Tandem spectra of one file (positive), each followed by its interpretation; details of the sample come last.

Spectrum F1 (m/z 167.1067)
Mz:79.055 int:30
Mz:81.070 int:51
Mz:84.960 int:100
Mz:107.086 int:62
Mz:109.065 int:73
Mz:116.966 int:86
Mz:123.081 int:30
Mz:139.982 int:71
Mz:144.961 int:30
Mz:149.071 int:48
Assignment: Likely formula C10H14O2 ([M+H]+, ion C10H15O2+). Confidence 0.95. RT 73 s.

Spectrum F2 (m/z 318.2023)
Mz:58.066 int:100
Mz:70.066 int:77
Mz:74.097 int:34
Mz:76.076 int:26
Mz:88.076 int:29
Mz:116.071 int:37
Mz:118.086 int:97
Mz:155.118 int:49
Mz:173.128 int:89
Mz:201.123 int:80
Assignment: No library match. Formula: undetermined. Small ions: 173.128 C8H17N2O2+, 155.118 C8H15N2O+, 118.086 C5H12NO2+, 116.071 C5H10NO2+, 88.076 C4H10NO+. RT 68 s.

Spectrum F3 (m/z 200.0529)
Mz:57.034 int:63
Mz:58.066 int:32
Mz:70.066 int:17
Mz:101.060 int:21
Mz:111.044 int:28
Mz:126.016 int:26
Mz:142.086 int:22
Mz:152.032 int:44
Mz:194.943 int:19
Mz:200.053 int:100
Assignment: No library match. Formula: undetermined. Small ions: 101.060 C5H9O2+. RT 65 s.

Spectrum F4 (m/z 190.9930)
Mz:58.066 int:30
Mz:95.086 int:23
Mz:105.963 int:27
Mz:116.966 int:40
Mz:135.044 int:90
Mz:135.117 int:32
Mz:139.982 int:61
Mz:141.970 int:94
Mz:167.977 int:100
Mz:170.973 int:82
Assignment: Likely inorganic or metal-containing ion. This scan alone may not settle the call. Confidence 0.78. RT 69 s.

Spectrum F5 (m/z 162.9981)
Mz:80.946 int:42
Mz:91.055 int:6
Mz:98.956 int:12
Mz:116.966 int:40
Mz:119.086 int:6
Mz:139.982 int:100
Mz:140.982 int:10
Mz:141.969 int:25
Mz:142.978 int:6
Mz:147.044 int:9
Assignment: Likely inorganic or metal-containing ion. This scan alone may not settle the call. Confidence 0.78. RT 73 s.

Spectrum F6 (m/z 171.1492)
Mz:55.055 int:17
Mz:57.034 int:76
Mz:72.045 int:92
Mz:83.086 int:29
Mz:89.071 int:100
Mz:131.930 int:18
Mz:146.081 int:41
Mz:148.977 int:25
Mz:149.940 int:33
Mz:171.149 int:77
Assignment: Likely formula C9H18N2O ([M+H]+, ion C9H19N2O+). Confidence 0.79. RT 63 s.

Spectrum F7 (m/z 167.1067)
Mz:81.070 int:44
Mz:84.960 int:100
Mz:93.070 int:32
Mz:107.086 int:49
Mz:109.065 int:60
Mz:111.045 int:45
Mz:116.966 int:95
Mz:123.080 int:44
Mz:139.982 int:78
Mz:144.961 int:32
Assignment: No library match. Formula: undetermined. Neutral losses: C4H8 to 111.045, C2H4O2 to 107.086. Small ions: 123.080 C8H11O+, 111.045 C6H7O2+, 109.065 C7H9O+, 107.086 C8H11+, 93.070 C7H9+. RT 67 s.

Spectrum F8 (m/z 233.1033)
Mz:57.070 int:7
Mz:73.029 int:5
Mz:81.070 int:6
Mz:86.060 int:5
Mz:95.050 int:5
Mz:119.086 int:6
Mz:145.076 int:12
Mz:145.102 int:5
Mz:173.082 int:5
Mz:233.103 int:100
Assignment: Likely formula C11H12N4O2 ([M+H]+, ion C11H13N4O2+). This scan alone may not settle the call. Confidence 0.88. RT 68 s.
Chance of each structure for C11H12N4O2 [M+H]+: 3-[1-(4-aminophenyl)triazol-4-yl]propanoic acid, Nc1ccc(-n2cc(CCC(=O)O)nn2)cc1: 0.16; none of these: 0.84

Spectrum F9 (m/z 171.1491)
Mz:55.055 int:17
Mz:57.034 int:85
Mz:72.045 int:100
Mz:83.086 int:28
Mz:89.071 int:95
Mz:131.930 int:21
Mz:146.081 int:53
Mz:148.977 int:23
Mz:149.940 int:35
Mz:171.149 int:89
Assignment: Likely formula C9H18N2O ([M+H]+, ion C9H19N2O+). Confidence 0.80. RT 75 s.

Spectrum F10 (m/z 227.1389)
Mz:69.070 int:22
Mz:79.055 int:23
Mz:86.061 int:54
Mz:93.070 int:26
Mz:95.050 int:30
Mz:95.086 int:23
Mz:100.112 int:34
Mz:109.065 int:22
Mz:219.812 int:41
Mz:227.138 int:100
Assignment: Likely formula C11H18N2O3 ([M+H]+, ion C11H19N2O3+). Class: Carboxylic acids and derivatives. This scan alone may not settle the call. Confidence 0.89. RT 75 s.
Chance of each structure for C11H18N2O3 [M+H]+: CC(C)CC1NC(=O)C2C(O)CCN2C1=O: 0.09; cyclo(L-Leu-L-4-Hyp), CC(C)CC1NC(=O)C2CC(O)CN2C1=O: 0.03; CC(C)CC1N=C(O)C2CCC(O)N2C1=O: 0.03; none of these: 0.85

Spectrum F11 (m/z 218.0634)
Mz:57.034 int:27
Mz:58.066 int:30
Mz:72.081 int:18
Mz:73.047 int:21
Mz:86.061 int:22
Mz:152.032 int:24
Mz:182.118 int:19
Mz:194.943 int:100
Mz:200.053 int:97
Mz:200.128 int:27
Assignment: Ion formula C6H13NNaO6+; adduct and structure open. Another ion of the same compound would help confirm this. Some main peaks are unassigned, so the spectrum may be mixed. RT 72 s.

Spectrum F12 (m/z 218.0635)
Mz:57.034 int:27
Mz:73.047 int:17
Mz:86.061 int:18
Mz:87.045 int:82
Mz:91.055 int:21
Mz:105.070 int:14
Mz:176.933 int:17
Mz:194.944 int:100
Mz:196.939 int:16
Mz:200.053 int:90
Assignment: Ion formula C6H13NNaO6+; adduct and structure open. Another ion of the same compound would help confirm this. Confidence 0.96. RT 66 s.

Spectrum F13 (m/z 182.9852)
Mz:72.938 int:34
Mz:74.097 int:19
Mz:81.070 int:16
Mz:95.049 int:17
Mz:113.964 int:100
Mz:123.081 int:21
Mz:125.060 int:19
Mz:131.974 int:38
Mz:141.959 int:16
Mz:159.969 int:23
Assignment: Reads as iron adduct ion (FeC5H7N2O2+). This scan alone may not settle the call. Confidence 0.92. RT 72 s.

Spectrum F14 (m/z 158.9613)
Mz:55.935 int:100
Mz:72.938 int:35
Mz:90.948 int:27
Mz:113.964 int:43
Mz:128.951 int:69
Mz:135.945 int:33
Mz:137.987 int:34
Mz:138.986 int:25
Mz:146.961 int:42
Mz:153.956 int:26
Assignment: Likely inorganic or metal-containing ion. Confidence 0.80. RT 71 s.

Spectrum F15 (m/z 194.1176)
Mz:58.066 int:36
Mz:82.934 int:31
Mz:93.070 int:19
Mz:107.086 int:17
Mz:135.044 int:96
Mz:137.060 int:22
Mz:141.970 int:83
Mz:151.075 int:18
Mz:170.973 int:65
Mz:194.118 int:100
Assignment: Likely formula C11H15NO2 ([M+H]+, ion C11H16NO2+). Confidence 0.81. RT 72 s.

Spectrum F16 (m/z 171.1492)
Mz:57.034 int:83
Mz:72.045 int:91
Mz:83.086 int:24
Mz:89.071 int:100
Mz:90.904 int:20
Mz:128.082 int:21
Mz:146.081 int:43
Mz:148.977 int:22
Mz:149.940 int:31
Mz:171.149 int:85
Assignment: Likely formula C9H18N2O ([M+H]+, ion C9H19N2O+). Confidence 0.79. RT 69 s.

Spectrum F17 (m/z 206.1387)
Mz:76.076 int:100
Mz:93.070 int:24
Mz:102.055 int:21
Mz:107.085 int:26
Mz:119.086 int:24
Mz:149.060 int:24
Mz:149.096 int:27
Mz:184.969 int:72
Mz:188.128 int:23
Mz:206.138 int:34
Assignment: Tentatively Dexpanthenol, CC(C)(CO)C(O)C(=O)NCCCO (C9H19NO4, [M+H]+). Confidence 0.57. RT 70 s.
Chance of each structure for C9H19NO4 [M+H]+: Dexpanthenol, CC(C)(CO)C(O)C(=O)NCCCO: 0.57; none of these: 0.43

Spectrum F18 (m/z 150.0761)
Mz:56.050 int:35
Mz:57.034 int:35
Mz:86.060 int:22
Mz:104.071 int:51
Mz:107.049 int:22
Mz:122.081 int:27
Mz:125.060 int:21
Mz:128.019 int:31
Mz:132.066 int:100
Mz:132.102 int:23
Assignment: Likely formula C5H11NO4 ([M+H]+, ion C5H12NO4+). RT 70 s.

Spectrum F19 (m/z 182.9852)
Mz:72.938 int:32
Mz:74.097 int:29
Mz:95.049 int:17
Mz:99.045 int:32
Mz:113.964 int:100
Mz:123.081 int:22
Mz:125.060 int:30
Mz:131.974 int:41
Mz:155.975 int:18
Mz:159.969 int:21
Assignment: Reads as iron adduct ion (FeC5H7N2O2+). This scan alone may not settle the call. Confidence 0.92. RT 64 s.

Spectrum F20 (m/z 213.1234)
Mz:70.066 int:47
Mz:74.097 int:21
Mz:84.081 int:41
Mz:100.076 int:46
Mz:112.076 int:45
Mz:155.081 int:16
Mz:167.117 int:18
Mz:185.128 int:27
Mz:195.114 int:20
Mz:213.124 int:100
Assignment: Tentatively Butabarbital, CCC(C)C1(CC)C(=O)N=C(O)NC1=O (C10H16N2O3, [M+H]+). Confidence 0.61. RT 70 s.
Chance of each structure for C10H16N2O3 [M+H]+: Butabarbital, CCC(C)C1(CC)C(=O)N=C(O)NC1=O: 0.61; none of these: 0.39

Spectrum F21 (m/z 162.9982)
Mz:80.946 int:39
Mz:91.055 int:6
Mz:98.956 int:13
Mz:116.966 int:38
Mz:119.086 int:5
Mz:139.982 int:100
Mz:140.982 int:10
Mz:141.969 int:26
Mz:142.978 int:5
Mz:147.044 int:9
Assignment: Likely inorganic or metal-containing ion. Confidence 0.80. RT 68 s.

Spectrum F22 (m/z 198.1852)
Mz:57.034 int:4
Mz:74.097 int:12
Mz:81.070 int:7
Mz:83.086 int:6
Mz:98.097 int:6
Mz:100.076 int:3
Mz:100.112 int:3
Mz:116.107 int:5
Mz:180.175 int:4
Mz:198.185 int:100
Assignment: Likely formula C12H23NO ([M+H]+, ion C12H24NO+). Confidence 0.84. RT 75 s.

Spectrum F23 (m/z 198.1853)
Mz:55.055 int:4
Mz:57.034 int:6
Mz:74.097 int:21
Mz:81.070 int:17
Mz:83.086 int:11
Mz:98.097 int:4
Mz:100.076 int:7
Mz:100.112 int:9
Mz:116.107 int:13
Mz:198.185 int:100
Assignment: Likely formula C12H23NO ([M+H]+, ion C12H24NO+). Confidence 0.83. RT 66 s.

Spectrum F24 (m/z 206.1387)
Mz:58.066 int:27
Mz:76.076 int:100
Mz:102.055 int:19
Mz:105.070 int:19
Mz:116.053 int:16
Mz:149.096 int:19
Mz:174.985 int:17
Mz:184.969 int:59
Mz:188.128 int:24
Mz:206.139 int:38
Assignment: Tentatively Dexpanthenol, CC(C)(CO)C(O)C(=O)NCCCO (C9H19NO4, [M+H]+). This scan alone may not settle the call. Confidence 0.53. RT 63 s.
Chance of each structure for C9H19NO4 [M+H]+: Dexpanthenol, CC(C)(CO)C(O)C(=O)NCCCO: 0.53; none of these: 0.47

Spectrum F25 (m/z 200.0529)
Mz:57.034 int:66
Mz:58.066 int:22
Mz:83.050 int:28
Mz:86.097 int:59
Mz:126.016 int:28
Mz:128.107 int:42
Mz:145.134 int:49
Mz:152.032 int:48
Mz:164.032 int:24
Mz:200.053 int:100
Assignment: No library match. Formula: undetermined. Neutral losses: 2 H2O to 164.032. RT 72 s.

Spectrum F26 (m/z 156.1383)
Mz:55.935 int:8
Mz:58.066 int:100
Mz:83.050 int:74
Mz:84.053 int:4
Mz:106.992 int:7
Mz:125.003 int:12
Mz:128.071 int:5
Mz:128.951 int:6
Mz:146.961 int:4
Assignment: Tentatively Triacetonamine, CC1(C)CC(=O)CC(C)(C)N1 (C9H17NO, [M+H]+). Confidence 0.62. RT 73 s.
Chance of each structure for C9H17NO [M+H]+: Triacetonamine, CC1(C)CC(=O)CC(C)(C)N1: 0.62; 6-amino-2-methyloct-2-en-4-one, CCC(N)CC(=O)C=C(C)C: 0.03; none of these: 0.35

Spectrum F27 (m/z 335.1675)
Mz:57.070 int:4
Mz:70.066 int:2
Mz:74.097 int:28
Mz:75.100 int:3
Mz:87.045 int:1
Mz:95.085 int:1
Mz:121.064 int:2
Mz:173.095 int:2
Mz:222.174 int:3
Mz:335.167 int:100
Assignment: Tentative composition C13H28NaO8+. Another ion of the same compound would help confirm this. RT 69 s.

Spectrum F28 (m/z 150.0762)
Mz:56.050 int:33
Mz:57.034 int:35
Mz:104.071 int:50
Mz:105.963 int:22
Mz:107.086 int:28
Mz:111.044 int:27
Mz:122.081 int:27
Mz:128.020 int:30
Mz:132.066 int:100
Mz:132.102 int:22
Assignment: Likely formula C5H11NO4 ([M+H]+, ion C5H12NO4+). Some main peaks are unassigned, so the spectrum may be mixed. RT 64 s.

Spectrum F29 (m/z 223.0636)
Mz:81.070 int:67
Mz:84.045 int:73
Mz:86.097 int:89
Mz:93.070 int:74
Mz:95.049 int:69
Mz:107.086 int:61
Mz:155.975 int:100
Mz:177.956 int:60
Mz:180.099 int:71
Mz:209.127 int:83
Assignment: Likely inorganic or metal-containing ion. This scan alone may not settle the call. Confidence 0.78. RT 68 s.

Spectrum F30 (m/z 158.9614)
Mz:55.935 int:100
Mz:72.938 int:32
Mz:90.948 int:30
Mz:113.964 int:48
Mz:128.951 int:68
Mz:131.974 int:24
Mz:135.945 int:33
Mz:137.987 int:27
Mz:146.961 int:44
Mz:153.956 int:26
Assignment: Likely inorganic or metal-containing ion. Confidence 0.80. RT 65 s.

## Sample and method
Source given for the study: environmental samples
Instrument: Q Exactive HF
Preparation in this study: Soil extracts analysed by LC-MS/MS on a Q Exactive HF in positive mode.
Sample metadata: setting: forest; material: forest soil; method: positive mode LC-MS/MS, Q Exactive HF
Study: Tuebingen Forest Soil Meta-Metabolome
Tags: Soil, Meta-Metabolome
